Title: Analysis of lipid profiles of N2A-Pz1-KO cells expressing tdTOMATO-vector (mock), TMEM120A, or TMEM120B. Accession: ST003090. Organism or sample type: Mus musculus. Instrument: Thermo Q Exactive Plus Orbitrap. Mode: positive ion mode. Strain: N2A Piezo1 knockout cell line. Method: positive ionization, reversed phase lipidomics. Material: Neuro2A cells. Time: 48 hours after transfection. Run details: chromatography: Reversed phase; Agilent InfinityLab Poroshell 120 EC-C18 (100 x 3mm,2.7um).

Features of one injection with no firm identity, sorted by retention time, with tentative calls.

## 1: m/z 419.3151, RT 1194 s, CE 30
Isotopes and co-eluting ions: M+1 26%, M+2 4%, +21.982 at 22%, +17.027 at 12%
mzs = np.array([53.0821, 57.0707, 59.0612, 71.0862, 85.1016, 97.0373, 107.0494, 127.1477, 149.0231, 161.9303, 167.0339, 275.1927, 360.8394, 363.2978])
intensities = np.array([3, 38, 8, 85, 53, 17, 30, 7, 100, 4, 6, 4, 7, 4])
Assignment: Fragments with one fitting formula: 107.0494 C7H7O+, 85.1016 C6H13+, 71.0862 C5H11+. Formula: undetermined. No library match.

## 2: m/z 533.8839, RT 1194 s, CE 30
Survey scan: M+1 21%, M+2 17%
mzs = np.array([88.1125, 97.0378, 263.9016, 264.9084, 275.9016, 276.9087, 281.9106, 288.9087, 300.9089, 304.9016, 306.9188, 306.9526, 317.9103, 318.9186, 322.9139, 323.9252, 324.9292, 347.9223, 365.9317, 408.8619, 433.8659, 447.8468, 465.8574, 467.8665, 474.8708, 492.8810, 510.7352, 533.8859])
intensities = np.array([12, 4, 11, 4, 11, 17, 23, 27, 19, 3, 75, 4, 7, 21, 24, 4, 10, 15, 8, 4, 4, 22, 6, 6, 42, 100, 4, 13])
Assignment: Reads as inorganic or metal-containing ion.

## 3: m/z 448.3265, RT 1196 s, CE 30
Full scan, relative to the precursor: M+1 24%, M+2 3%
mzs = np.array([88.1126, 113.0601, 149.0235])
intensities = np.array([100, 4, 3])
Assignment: Fragments with one fitting formula: 88.1126 C5H14N+. Ranked ion formulas (unconfirmed): C23H46NO7+ (63% of fragment height). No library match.

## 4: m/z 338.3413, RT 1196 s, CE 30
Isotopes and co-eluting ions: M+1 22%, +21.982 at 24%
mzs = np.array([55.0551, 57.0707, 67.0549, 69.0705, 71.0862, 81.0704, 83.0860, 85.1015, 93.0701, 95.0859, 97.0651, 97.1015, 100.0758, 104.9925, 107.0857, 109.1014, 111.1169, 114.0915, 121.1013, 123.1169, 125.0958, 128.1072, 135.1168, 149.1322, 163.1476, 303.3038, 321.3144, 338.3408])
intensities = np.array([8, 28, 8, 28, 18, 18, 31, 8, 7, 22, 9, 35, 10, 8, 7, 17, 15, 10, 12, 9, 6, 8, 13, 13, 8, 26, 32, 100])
assignment = ["C4H7+", "C4H9+", "C5H7+", "C5H9+", "C5H11+", "C6H9+", "C6H11+", "C6H13+", "C7H9+", "C7H11+", "C6H9O+", "C7H13+", "C5H10NO+", "", "C8H11+", "C8H13+", "C8H15+", "C6H12NO+", "C9H13+", "C9H15+", "C8H13O+", "C7H14NO+", "C10H15+", "C11H17+ (loss of C11H27NO)", "C12H19+ (loss of C10H25NO)", "", "", "C22H44NO+ (precursor)"]
Assignment: C22H44NO+; most likely C22H43NO as [M+H]+. No structure assigned. Class: Fatty Acyls.

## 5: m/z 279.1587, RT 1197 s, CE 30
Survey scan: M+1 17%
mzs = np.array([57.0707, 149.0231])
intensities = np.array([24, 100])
assignment = ["C4H9+", "C8H5O3+ (loss of C8H18O)"]
Assignment: C16H23O4+; most likely C16H22O4 as [M+H]+. No structure assigned. Class: Benzene and substituted derivatives.
Chance of each structure for C16H22O4 [M+H]+: Dibutyl phthalate, CCCCOC(=O)c1ccccc1C(=O)OCCCC, p=0.30 | Diisobutyl phthalate, CC(C)COC(=O)c1ccccc1C(=O)OCC(C)C, p=0.11 | not listed, p=0.59

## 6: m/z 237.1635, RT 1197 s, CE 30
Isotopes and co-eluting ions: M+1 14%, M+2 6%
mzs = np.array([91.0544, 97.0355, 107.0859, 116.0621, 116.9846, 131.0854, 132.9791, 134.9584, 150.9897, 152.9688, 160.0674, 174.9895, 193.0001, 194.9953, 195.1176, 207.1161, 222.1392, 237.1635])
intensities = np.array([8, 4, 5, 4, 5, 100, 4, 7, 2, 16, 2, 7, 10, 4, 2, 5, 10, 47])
assignment = ["C7H7+ (loss of C11H14)", "", "C8H11+ (loss of C10H10)", "", "", "C10H11+ (loss of C8H10)", "", "", "", "", "", "", "", "", "", "", "", "C18H21+ (precursor)"]
Assignment: Ion formula probably C18H21+.
Chance of each structure for C18H22O [M+H-H2O]+: 1,1-bis(3,5-dimethylphenyl)ethanol, Cc1cc(C)cc(C(C)(O)c2cc(C)cc(C)c2)c1, p=0.21 | 1,1-bis(2,5-dimethylphenyl)ethanol, Cc1ccc(C)c(C(C)(O)c2cc(C)ccc2C)c1, p=0.04 | 1,1-bis(2,6-dimethylphenyl)ethanol, Cc1cccc(C)c1C(C)(O)c1c(C)cccc1C, p=0.04 | not listed, p=0.71

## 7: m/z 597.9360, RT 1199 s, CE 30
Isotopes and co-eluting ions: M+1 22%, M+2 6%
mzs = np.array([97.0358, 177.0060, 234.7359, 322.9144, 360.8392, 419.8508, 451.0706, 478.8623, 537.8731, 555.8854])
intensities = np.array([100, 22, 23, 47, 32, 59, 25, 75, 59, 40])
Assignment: Reads as inorganic or metal-containing ion.

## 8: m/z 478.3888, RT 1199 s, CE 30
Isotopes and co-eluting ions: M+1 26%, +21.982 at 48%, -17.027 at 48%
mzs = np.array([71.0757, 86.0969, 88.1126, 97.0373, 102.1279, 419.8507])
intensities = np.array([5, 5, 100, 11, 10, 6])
assignment = ["", "C5H12N+", "C5H14N+", "", "C6H16N+", ""]
Assignment: Ion formula probably C29H52NO4+.

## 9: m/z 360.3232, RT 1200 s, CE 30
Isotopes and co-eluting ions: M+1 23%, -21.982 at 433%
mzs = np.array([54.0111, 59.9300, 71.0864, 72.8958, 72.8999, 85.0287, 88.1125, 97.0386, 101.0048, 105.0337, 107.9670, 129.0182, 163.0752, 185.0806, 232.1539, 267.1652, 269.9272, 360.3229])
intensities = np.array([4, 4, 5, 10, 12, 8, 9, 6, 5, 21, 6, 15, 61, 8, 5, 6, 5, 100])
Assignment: Ion formula C22H43NNaO+; adduct and structure open. Another ion of the same compound would help confirm this.

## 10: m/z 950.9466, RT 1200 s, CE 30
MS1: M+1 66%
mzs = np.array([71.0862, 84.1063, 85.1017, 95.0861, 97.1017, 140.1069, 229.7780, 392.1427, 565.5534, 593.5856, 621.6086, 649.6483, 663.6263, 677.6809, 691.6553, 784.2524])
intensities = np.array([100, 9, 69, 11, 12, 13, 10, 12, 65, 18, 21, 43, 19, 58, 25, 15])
assignment = ["C5H11+", "", "C6H13+", "C7H11+", "C7H13+", "", "", "", "", "", "", "", "", "C45H89O3+", "", ""]
Assignment: Ion formula probably C61H124NO5+.

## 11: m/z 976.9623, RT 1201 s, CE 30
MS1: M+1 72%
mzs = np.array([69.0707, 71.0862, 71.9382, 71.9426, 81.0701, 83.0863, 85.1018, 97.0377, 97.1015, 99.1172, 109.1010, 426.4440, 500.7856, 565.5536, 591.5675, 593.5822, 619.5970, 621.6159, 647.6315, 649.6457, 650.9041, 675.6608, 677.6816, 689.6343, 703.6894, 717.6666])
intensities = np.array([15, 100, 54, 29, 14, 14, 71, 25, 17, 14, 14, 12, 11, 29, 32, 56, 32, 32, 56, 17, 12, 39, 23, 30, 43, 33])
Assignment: Fragments with one fitting formula: 109.1010 C8H13+, 99.1172 C7H15+, 97.1015 C7H13+, 85.1018 C6H13+, 81.0701 C6H9+, 71.0862 C5H11+. Formula: undetermined. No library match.

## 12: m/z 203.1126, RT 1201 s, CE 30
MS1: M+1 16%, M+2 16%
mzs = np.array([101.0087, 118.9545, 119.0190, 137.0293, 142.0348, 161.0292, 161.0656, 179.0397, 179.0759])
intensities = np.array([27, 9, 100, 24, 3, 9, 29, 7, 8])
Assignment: Probably not a sample metabolite as such: magnesium adduct ion, MgC8H19O4+.

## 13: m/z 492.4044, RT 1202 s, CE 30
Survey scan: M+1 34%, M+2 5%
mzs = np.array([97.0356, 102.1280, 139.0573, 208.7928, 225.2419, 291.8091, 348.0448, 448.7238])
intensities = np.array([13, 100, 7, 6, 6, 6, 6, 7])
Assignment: Ion formula probably C30H54NO4+. This scan alone may not settle the call.

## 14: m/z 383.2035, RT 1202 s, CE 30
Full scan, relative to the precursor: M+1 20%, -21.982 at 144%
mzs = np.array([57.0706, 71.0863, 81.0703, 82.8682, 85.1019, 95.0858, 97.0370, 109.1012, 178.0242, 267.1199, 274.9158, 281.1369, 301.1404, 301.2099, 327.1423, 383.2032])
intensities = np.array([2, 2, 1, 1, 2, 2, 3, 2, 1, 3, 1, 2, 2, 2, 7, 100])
assignment = ["C4H9+", "C5H11+", "C6H9+", "", "C6H13+", "C7H11+", "", "C8H13+", "", "", "", "C13H22NaO5+ (loss of C5H10O2)", "", "", "C14H24NaO7+ (loss of C4H8)", "C18H32NaO7+ (precursor)"]
Assignment: [M+Na]+ of C18H32O7; a weak lead is Tributyl citrate, CCCCOC(=O)CC(O)(CC(=O)OCCCC)C(=O)OCCCC or something close to it.
Chance of each structure for C18H32O7 [M+Na]+: Tributyl citrate, CCCCOC(=O)CC(O)(CC(=O)OCCCC)C(=O)OCCCC, p=0.37 | tris(2-methylpropyl) 2-hydroxypropane-1,2,3-tricarboxylate, CC(C)COC(=O)CC(O)(CC(=O)OCC(C)C)C(=O)OCC(C)C, p=0.22 | not listed, p=0.41

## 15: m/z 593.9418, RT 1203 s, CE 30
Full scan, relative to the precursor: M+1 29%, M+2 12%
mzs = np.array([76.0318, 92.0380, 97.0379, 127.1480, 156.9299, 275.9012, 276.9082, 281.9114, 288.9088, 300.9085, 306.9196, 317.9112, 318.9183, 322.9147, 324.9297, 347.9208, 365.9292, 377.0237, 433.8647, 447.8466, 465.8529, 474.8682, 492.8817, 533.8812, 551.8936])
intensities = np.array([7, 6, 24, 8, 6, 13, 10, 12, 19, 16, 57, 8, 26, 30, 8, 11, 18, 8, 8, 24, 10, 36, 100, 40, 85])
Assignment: Reads as inorganic or metal-containing ion.

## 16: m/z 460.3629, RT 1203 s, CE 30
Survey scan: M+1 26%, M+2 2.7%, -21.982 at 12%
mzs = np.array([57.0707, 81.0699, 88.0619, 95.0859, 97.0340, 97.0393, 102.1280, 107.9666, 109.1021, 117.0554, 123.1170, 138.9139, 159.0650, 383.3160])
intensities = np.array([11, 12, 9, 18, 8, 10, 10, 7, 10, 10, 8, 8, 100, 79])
assignment = ["C4H9+", "C6H9+", "", "C7H11+", "", "", "", "", "C8H13+", "C5H9O3+", "C9H15+", "", "C7H11O4+", "C23H43O4+ (loss of C2H7NO2)"]
Assignment: Ion formula probably C25H50NO6+.

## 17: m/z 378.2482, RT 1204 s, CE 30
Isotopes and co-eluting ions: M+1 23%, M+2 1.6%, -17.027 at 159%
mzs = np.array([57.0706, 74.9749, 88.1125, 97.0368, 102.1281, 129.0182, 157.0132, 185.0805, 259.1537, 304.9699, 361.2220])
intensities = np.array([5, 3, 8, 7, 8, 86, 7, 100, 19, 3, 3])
assignment = ["C4H9+", "", "", "", "", "C5H5O4+", "C6H5O5+", "C9H13O4+ (loss of C9H23NO3)", "", "", ""]
Assignment: Likely Tributyl citrate, CCCCOC(=O)CC(O)(CC(=O)OCCCC)C(=O)OCCCC or a close isomer (C18H32O7, [M+NH4]+). Class: Carboxylic acids and derivatives.
Chance of each structure for C18H32O7 [M+NH4]+: Tributyl citrate, CCCCOC(=O)CC(O)(CC(=O)OCCCC)C(=O)OCCCC, p=0.40 | tris(2-methylpropyl) 2-hydroxypropane-1,2,3-tricarboxylate, CC(C)COC(=O)CC(O)(CC(=O)OCC(C)C)C(=O)OCC(C)C, p=0.04 | not listed, p=0.56

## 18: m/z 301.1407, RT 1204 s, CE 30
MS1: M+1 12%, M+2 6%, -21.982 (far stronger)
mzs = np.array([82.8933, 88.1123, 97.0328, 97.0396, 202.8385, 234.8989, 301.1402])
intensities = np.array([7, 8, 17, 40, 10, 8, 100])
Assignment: Ion formula C16H22NaO4+; adduct and structure open. Another ion of the same compound would help confirm this.

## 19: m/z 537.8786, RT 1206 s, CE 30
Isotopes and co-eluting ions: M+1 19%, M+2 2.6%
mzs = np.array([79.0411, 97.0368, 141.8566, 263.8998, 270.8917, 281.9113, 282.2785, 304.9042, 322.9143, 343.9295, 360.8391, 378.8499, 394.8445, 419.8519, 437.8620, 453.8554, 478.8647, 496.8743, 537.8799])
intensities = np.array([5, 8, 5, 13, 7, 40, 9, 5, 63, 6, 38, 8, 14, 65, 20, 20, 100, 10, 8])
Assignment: Reads as inorganic or metal-containing ion.
